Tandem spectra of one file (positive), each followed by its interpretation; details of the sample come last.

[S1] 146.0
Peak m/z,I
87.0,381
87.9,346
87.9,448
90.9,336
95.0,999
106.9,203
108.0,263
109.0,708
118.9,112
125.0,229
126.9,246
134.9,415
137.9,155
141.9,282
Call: Reads as inorganic or metal-containing ion. This scan alone may not settle the call. It comes off at 184 s.

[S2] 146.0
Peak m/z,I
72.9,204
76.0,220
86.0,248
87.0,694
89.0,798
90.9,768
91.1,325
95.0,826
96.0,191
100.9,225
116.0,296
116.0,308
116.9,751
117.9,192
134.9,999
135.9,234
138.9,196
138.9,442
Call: Reads as inorganic or metal-containing ion. This scan alone may not settle the call. It comes off at 150 s.

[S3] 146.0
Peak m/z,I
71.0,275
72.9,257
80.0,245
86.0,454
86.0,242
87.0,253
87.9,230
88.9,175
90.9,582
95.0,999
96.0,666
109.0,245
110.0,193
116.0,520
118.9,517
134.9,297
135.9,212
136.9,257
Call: Reads as inorganic or metal-containing ion. This scan alone may not settle the call. It comes off at 153 s.

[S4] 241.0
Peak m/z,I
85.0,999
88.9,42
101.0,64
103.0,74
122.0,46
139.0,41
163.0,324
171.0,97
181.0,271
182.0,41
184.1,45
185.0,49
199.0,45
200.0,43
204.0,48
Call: Reads as inorganic or metal-containing ion. It comes off at 207 s.

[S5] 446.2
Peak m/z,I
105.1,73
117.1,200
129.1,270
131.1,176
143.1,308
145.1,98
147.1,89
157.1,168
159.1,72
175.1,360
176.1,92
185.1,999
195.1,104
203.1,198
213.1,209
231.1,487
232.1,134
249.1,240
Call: Tentatively C=C1C(=O)OC2CC(C)=C(C(C)CCCOC3OC(CO)C(O)C(O)C3O)C(O)C12 or a related isomer (C21H32O9, [M+NH4]+). It comes off at 144 s.
Ranked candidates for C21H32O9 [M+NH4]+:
C=C1C(=O)OC2CC(C)=C(C(C)CCCOC3OC(CO)C(O)C(O)C3O)C(O)C12 (0.70)
C=C1C(=O)OC2CC(C)=C(C(C)CCCO)C(OC3OC(CO)C(O)C(O)C3O)C12 (in silico) (0.03)
none of these (0.27)

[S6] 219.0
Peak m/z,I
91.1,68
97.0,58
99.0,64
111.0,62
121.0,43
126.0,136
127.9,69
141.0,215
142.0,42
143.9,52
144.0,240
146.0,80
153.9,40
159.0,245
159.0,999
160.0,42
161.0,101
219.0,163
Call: Reads as inorganic or metal-containing ion. This scan alone may not settle the call. It comes off at 140 s.

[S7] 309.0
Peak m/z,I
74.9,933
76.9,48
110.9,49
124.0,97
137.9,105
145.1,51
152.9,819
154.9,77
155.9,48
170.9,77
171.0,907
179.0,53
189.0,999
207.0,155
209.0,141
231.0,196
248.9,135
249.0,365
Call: Reads as inorganic or metal-containing ion. It comes off at 177 s.

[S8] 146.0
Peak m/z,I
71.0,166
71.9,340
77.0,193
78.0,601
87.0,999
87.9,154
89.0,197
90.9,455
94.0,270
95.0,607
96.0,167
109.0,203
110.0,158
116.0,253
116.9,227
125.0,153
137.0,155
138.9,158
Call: Reads as inorganic or metal-containing ion. This scan alone may not settle the call. It comes off at 168 s.

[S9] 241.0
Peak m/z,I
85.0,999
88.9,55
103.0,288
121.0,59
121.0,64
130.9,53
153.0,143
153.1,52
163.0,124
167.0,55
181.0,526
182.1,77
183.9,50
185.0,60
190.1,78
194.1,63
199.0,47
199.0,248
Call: Reads as inorganic or metal-containing ion. This scan alone may not settle the call. It comes off at 206 s.

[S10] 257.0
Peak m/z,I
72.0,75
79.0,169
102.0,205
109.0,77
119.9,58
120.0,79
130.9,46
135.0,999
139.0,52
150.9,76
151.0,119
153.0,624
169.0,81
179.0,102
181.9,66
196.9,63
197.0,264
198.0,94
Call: Reads as inorganic or metal-containing ion. This scan alone may not settle the call. It comes off at 149 s.

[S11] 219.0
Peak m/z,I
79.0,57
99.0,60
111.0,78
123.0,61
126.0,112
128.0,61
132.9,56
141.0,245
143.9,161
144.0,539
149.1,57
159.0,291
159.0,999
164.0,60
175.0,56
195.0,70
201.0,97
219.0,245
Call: Reads as inorganic or metal-containing ion. This scan alone may not settle the call. It comes off at 142 s.

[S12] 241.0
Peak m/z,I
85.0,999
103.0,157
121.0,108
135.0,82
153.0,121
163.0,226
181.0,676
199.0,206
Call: Reads as inorganic or metal-containing ion. It comes off at 150 s.

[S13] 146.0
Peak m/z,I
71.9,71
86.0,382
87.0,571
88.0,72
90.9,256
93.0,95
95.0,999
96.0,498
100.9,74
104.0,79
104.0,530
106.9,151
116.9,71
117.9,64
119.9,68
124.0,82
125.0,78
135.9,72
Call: Reads as inorganic or metal-containing ion. This scan alone may not settle the call. It comes off at 182 s.

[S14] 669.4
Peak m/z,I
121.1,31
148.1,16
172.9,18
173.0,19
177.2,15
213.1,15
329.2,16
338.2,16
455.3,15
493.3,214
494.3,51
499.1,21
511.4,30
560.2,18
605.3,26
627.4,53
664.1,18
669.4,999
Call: Best ion formula, uncertain: C36H54NaO10+. It comes off at 206 s.

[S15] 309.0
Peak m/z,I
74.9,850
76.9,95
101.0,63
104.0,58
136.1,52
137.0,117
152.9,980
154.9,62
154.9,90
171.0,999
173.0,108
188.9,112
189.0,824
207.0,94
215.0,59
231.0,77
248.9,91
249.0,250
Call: Reads as inorganic or metal-containing ion. It comes off at 161 s.

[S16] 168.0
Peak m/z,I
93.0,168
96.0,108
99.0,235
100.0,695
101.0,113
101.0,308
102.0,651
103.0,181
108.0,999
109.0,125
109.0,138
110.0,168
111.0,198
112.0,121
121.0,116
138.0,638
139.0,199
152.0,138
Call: Probably not a sample metabolite as such: magnesium adduct ion, MgC5H8N2OS+. It comes off at 194 s.

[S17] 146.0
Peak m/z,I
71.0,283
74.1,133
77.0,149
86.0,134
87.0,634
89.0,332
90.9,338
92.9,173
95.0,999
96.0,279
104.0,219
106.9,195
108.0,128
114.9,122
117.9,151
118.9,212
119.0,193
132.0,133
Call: Reads as inorganic or metal-containing ion. This scan alone may not settle the call. It comes off at 181 s.

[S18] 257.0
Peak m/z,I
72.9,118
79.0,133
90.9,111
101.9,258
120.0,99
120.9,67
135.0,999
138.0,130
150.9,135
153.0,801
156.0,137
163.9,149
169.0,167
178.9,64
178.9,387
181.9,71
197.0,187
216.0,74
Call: Reads as inorganic or metal-containing ion. It comes off at 150 s.

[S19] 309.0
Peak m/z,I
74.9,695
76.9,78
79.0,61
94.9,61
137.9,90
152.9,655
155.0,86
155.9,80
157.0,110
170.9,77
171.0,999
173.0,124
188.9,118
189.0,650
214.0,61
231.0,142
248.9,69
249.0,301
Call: Reads as inorganic or metal-containing ion. It comes off at 158 s.

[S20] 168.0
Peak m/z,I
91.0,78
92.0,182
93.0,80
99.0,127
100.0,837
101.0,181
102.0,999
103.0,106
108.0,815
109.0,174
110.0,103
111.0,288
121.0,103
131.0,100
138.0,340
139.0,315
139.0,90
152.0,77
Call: Probably not a sample metabolite as such: magnesium adduct ion, MgC5H8N2OS+. It comes off at 189 s.

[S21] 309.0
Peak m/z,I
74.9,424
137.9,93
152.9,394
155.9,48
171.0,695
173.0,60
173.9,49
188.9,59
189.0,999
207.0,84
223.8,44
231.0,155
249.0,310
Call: Reads as inorganic or metal-containing ion. It comes off at 179 s.

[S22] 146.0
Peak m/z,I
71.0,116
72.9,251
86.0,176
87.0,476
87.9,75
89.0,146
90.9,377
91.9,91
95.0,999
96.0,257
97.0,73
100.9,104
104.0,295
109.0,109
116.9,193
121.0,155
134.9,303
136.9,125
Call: Reads as inorganic or metal-containing ion. This scan alone may not settle the call. It comes off at 151 s.

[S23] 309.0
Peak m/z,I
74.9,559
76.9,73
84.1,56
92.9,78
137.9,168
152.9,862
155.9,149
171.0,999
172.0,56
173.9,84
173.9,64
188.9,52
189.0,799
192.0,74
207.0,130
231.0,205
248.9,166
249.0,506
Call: Reads as inorganic or metal-containing ion. It comes off at 178 s.

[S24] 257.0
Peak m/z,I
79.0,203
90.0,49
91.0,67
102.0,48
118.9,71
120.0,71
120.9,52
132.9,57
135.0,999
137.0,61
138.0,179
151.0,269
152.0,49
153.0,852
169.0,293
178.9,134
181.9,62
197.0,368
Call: Reads as inorganic or metal-containing ion. It comes off at 135 s.

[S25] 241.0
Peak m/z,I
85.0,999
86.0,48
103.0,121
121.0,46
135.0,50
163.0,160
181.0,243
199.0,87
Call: Reads as inorganic or metal-containing ion. It comes off at 187 s.

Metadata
MS platform: Maxis II HD Bruker q-TOF
Sample metadata: run type: standard
Project: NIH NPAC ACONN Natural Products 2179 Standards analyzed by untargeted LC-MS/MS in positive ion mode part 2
